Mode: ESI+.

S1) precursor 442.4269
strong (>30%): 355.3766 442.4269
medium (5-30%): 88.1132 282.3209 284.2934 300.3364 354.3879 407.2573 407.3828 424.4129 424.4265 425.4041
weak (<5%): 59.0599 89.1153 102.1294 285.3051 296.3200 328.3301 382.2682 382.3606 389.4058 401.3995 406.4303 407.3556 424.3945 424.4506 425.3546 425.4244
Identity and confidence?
Ion formula C27H56NO3+; adduct and structure open. This scan alone may not settle the call. It comes off at 4.9 min.

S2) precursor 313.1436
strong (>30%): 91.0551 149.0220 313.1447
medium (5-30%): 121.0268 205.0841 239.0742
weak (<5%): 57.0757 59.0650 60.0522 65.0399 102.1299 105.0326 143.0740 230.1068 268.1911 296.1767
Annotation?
Ion formula C19H21O4+; adduct and structure open. This scan alone may not settle the call. It comes off at 4.9 min.

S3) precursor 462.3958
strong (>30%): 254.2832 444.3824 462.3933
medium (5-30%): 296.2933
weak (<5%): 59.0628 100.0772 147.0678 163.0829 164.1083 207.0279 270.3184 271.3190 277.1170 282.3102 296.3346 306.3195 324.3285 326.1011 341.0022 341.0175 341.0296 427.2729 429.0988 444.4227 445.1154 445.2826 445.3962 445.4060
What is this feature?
Likely formula C29H51NO3 ([M+H]+, ion C29H52NO3+). Confidence 0.71. It comes off at 4.9 min.
Peaks:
  254.2832: C17H36N+
  296.2933: C19H38NO+
  444.3824: C29H50NO2+
  462.3933: C29H52NO3+ (precursor)

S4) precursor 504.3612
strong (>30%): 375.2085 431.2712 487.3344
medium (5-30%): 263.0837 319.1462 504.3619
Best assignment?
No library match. Tentative formulas, best first: C29H50N3O2S+ 0.37. Mass differences fit NH3 to 487.3344. It comes off at 5.0 min.

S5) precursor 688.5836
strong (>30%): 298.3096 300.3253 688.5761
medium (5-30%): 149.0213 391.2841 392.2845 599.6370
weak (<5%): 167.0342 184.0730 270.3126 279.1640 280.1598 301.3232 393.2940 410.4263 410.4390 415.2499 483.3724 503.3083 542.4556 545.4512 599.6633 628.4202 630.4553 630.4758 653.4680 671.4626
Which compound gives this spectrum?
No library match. Tentative formulas, best first: C38H78N3O7+ 0.09. It comes off at 5.0 min.

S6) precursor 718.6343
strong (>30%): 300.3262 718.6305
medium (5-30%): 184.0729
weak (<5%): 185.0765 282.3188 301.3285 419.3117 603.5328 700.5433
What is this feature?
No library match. Tentative formulas, best first: C45H84NO5+ 0.60. It comes off at 5.0 min.

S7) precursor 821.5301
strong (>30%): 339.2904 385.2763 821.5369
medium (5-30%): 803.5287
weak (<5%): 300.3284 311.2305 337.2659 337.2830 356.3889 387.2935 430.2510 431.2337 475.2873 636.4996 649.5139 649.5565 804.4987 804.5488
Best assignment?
Tentative composition C46H78O10P+. It comes off at 5.1 min.
Peaks:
  339.2904: C21H39O3+
  821.5369: C46H78O10P+ (precursor)

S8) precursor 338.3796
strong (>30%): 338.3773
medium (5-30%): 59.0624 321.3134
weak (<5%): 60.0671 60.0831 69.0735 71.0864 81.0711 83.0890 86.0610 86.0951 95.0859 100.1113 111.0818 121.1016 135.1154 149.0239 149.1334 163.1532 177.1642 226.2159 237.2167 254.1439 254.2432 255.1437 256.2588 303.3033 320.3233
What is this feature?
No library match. No confident formula. Low-mass fragments fit 121.1016 C9H13+, 100.1113 C6H14N+, 95.0859 C7H11+, 71.0864 C5H11+. It comes off at 5.1 min.

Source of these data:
Source: Mus musculus
Material: dorsal root ganglia
Strain: C57BL/6
Treatment: control diet
Time: 16 weeks of age
Data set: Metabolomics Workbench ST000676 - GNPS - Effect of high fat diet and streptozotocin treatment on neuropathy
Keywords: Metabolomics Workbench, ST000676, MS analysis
